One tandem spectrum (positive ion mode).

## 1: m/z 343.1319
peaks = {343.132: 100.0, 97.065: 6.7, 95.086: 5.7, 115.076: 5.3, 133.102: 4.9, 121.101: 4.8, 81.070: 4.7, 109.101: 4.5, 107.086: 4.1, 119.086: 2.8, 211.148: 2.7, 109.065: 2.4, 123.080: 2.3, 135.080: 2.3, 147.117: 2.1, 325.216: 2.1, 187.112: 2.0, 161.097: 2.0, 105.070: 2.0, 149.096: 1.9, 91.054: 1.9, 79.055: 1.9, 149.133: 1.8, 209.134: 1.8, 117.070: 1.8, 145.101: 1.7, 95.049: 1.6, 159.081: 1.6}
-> By mass alone: 149.133 C11H17+, 149.096 C10H13O+, 147.117 C11H15+, 145.101 C11H13+, 133.102 C10H13+, 121.101 C9H13+, 119.086 C9H11+, 117.070 C9H9+, 115.076 C6H11O2+, 109.101 C8H13+, 107.086 C8H11+, 105.070 C8H9+, 97.065 C6H9O+, 95.086 C7H11+, 95.049 C6H7O+, 91.054 C7H7+, 81.070 C6H9+, 79.055 C6H7+. Possible markers: 91.054 (benzyl or tropylium). Ranked ion formulas (unconfirmed): C23H19O3+ (91% of fragment height); C15H23N2O5S+ (91% of fragment height). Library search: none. Observed at 9.9 min.

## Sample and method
Organism or sample type: Pseudo-nitzschia delicatissima
Acquired on: Q-Exactive
Extract: filtered (DOM)
Material: culture dissolved organic matter
Study: Pseudonitzschia Metabolomes
Accession: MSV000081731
